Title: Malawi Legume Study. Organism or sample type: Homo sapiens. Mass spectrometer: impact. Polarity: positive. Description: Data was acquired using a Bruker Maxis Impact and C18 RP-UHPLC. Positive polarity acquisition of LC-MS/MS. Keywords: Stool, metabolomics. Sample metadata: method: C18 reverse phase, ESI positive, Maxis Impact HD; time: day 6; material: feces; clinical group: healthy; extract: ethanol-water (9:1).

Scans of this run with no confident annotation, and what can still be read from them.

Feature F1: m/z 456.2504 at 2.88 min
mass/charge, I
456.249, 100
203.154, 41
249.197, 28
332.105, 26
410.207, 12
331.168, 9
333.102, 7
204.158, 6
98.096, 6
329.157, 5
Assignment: Losses from the precursor: C2H6O to 410.207. By mass alone: 98.096 C6H12N+.

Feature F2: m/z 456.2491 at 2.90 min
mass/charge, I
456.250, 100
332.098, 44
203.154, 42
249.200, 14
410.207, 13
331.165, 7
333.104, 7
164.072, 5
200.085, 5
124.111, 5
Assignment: Losses from the precursor: C2H6O to 410.207.

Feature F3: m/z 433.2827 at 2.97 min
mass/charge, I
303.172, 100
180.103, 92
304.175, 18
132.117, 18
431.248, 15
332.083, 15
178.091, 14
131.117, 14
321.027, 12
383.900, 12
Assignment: Unassigned.

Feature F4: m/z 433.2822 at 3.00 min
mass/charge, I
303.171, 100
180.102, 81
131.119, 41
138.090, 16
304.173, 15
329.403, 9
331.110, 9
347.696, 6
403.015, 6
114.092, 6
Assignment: By mass alone: 131.119 C6H15N2O+, 114.092 C6H12NO+.

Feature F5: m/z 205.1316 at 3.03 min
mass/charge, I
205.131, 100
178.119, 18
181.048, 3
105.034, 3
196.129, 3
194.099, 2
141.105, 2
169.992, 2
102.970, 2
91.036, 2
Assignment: Ion formula C10H18N2NaO+; adduct and structure open. This scan alone may not settle the call.
Assigned peaks: m/z 205.131 C10H18N2NaO+ (precursor) | m/z 178.119 C9H17NNaO+ (loss of HCN) | m/z 105.034 C7H5O+

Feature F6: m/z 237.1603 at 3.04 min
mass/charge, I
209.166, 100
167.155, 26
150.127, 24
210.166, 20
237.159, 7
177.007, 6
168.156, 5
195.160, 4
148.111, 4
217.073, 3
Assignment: Best ion formula, uncertain: C13H21N2O2+. This scan alone may not settle the call.
Assigned peaks: m/z 237.159 C13H21N2O2+ (precursor) | m/z 209.166 C12H21N2O+ (loss of CO) | m/z 167.155 C10H19N2+ (loss of C3H2O2) | m/z 150.127 C10H16N+ (loss of C3H5NO2) | m/z 148.111 C10H14N+ (loss of C3H7NO2)

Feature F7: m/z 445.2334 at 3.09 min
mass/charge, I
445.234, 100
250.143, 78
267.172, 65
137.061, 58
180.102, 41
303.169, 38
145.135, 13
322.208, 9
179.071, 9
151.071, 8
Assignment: Likely formula C24H32N2O6 ([M+H]+, ion C24H33N2O6+).
Assigned peaks: m/z 303.169 C17H23N2O3+ | m/z 250.143 C14H20NO3+ | m/z 180.102 C10H14NO2+ | m/z 179.071 C10H11O3+ | m/z 151.071 C4H11N2O4+ | m/z 137.061 C8H9O2+
Ranked candidates for C24H32N2O6 [M+H]+: JBIR-94, COc1cc(CCC(=O)NCCCCNC(=O)CCc2ccc(O)c(OC)c2)ccc1O 39% | COc1ccc(CC(=O)NCCCCNC(=O)Cc2ccc(OC)c(OC)c2)cc1OC 4% | something else 57%

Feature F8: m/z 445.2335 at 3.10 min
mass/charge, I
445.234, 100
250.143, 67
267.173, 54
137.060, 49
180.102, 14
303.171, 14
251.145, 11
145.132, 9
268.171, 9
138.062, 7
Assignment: Tentatively JBIR-94, COc1cc(CCC(=O)NCCCCNC(=O)CCc2ccc(O)c(OC)c2)ccc1O (C24H32N2O6, [M+H]+). Class: Phenols.
Assigned peaks: m/z 445.234 C24H33N2O6+ (precursor) | m/z 303.171 C17H23N2O3+ | m/z 268.171 C18H22NO+ | m/z 267.173 C19H23O+ | m/z 250.143 C14H20NO3+ | m/z 180.102 C10H14NO2+ | m/z 137.060 C8H9O2+
Ranked candidates for C24H32N2O6 [M+H]+: JBIR-94, COc1cc(CCC(=O)NCCCCNC(=O)CCc2ccc(O)c(OC)c2)ccc1O 63% | something else 37%

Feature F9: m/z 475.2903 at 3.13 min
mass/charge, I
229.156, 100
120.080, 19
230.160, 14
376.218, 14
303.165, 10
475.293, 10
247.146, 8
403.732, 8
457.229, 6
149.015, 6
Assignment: Best ion formula, uncertain: C25H39N4O5+. This scan alone may not settle the call.
Assigned peaks: m/z 475.293 C25H39N4O5+ (precursor) | m/z 303.165 C12H23N4O5+ | m/z 247.146 C19H19+ | m/z 229.156 C11H21N2O3+ | m/z 120.080 C8H10N+

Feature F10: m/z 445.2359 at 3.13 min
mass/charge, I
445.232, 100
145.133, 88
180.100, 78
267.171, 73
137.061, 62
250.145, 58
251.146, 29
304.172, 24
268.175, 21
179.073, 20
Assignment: Best ion formula, uncertain: C24H33N2O6+. This scan alone may not settle the call.
Assigned peaks: m/z 445.232 C24H33N2O6+ (precursor) | m/z 267.171 C14H23N2O3+ | m/z 180.100 C10H14NO2+ | m/z 145.133 C7H17N2O+
Ranked candidates for C24H32N2O6 [M+H]+: JBIR-94, COc1cc(CCC(=O)NCCCCNC(=O)CCc2ccc(O)c(OC)c2)ccc1O 25% | something else 75%

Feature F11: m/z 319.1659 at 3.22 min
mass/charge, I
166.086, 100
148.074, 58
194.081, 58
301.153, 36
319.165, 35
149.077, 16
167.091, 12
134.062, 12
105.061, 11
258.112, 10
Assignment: Likely formula C17H22N2O4 ([M+H]+, ion C17H23N2O4+).
Assigned peaks: m/z 319.165 C17H23N2O4+ (precursor) | m/z 301.153 C17H21N2O3+ (loss of H2O) | m/z 258.112 C15H16NO3+ (loss of C2H7NO) | m/z 194.081 C10H12NO3+ | m/z 166.086 C9H12NO2+

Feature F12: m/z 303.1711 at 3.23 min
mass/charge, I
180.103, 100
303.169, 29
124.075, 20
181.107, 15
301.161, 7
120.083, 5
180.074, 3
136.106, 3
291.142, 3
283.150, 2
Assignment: Likely formula C17H22N2O3 ([M+H]+, ion C17H23N2O3+). This scan alone may not settle the call.
Assigned peaks: m/z 303.169 C17H23N2O3+ (precursor) | m/z 180.103 C10H14NO2+ | m/z 124.075 C7H10NO+

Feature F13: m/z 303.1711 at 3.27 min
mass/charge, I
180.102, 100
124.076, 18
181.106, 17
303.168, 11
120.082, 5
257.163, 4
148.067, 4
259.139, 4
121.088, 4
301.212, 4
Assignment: Best ion formula, uncertain: C17H23N2O3+.
Assigned peaks: m/z 303.168 C17H23N2O3+ (precursor) | m/z 257.163 C16H21N2O+ (loss of CH2O2) | m/z 180.102 C10H14NO2+ | m/z 124.076 C7H10NO+ | m/z 120.082 C8H10N+

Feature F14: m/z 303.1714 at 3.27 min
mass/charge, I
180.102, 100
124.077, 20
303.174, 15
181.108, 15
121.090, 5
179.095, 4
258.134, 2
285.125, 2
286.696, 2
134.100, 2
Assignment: Likely formula C17H22N2O3 ([M+H]+, ion C17H23N2O3+). This scan alone may not settle the call.
Assigned peaks: m/z 180.102 C10H14NO2+

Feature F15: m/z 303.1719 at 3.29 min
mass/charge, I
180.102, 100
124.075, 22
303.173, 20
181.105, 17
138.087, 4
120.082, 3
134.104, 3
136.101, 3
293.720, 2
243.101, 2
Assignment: Likely formula C17H22N2O3 ([M+H]+, ion C17H23N2O3+). This scan alone may not settle the call.
Assigned peaks: m/z 303.173 C17H23N2O3+ (precursor) | m/z 180.102 C10H14NO2+ | m/z 124.075 C7H10NO+
